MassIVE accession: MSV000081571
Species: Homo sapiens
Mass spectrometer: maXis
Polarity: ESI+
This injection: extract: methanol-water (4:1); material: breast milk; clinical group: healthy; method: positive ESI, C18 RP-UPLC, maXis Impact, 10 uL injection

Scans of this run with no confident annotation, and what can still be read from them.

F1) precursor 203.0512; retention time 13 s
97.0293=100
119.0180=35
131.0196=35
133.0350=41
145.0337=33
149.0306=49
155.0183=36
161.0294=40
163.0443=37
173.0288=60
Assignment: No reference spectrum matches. No formula scored well.

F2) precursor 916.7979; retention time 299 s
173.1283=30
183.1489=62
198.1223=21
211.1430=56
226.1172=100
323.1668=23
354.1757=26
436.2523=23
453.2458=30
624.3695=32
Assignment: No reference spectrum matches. No formula scored well.

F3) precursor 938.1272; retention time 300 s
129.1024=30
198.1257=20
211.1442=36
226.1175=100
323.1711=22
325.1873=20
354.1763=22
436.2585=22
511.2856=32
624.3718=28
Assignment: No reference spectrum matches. No formula scored well. Low-mass fragments fit 129.1024 C6H13N2O+.
